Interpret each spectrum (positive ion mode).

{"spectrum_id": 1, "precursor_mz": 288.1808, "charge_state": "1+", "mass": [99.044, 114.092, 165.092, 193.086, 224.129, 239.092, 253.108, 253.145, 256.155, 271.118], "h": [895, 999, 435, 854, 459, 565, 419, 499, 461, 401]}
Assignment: Small ions: 114.092 C6H12NO+, 99.044 C5H7O2+. RT = 369 s

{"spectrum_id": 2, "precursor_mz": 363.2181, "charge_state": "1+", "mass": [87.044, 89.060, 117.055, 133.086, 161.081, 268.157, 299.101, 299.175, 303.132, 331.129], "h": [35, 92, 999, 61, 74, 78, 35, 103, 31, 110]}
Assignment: Small ions: 161.081 C7H13O4+, 133.086 C6H13O3+, 117.055 C5H9O3+, 89.060 C4H9O2+. RT = 366 s

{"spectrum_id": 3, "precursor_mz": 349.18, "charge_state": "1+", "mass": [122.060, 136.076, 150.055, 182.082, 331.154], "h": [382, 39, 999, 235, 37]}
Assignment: Small ions: 122.060 C7H8NO+. RT = 369 s

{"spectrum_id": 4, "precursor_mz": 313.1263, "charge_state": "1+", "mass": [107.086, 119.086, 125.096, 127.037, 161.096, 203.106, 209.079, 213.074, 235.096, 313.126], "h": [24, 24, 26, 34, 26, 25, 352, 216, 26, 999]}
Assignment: Small ions: 125.096 C8H13O+, 119.086 C9H11+, 107.086 C8H11+. RT = 372 s

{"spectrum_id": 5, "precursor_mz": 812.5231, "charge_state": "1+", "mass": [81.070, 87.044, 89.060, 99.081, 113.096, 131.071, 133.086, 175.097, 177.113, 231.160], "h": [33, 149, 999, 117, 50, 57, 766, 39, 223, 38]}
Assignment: Small ions: 133.086 C6H13O3+, 131.071 C6H11O3+, 113.096 C7H13O+, 99.081 C6H11O+, 89.060 C4H9O2+, 87.044 C4H7O2+. RT = 358 s

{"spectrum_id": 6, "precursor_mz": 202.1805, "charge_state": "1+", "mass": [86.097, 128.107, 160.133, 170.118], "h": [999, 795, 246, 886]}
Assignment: Small ions: 160.133 C8H18NO2+, 128.107 C7H14NO+, 86.097 C5H12N+. RT = 356 s

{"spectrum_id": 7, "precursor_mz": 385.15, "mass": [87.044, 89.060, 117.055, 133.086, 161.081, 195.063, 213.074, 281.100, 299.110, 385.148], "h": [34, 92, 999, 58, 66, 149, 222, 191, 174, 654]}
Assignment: Small ions: 161.081 C7H13O4+, 133.086 C6H13O3+, 117.055 C5H9O3+, 89.060 C4H9O2+. RT = 371 s

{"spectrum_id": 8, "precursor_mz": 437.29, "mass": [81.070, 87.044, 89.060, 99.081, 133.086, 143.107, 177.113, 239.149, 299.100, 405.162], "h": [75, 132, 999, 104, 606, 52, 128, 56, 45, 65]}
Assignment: Small ions: 143.107 C8H15O2+, 133.086 C6H13O3+, 99.081 C6H11O+, 89.060 C4H9O2+, 87.044 C4H7O2+, 81.070 C6H9+. RT = 363 s

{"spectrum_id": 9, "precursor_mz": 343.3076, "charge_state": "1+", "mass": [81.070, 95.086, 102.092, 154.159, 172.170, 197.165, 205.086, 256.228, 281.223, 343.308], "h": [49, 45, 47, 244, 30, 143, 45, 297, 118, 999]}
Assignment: Small ions: 172.170 C10H22NO+, 154.159 C10H20N+, 102.092 C5H12NO+, 95.086 C7H11+, 81.070 C6H9+. RT = 369 s

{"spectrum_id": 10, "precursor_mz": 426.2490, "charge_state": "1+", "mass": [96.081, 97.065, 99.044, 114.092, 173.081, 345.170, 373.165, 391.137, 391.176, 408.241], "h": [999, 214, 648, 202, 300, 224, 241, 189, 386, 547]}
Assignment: Small ions: 173.081 C8H13O4+, 114.092 C6H12NO+, 99.044 C5H7O2+, 97.065 C6H9O+, 96.081 C6H10N+. RT = 366 s

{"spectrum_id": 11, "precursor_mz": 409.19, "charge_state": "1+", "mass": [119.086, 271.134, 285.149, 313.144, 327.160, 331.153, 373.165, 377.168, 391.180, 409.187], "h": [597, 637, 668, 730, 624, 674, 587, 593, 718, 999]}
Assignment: Reads as calcium adduct ion (CaC17H36NO5Cl+). (p = 0.63). RT = 358 s

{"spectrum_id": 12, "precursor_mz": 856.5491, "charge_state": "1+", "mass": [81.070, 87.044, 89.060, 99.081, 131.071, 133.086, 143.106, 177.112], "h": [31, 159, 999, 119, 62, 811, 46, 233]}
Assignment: Small ions: 133.086 C6H13O3+, 131.071 C6H11O3+, 99.081 C6H11O+, 89.060 C4H9O2+, 87.044 C4H7O2+. RT = 363 s

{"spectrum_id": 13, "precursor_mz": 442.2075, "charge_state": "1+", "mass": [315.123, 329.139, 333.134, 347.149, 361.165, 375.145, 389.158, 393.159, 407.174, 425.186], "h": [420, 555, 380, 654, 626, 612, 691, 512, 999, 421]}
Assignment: No annotation. RT = 359 s

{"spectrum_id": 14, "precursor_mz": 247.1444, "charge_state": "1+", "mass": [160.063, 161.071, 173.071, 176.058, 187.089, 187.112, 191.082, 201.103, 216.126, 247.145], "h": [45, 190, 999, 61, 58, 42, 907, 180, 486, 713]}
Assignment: Not annotated. RT = 359 s

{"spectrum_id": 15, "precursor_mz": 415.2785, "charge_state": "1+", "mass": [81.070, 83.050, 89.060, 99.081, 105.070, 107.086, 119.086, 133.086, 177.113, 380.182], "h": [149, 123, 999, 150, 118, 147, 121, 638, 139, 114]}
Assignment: Small ions: 133.086 C6H13O3+, 119.086 C9H11+, 107.086 C8H11+, 105.070 C8H9+, 99.081 C6H11O+, 89.060 C4H9O2+, 83.050 C5H7O+, 81.070 C6H9+. RT = 358 s

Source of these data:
Source given for the study: environmental samples
Instrument: Q Exactive
Extract: solid-phase extraction (PPL)
Material: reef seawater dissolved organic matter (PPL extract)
Setting: coral reef, Moorea
Data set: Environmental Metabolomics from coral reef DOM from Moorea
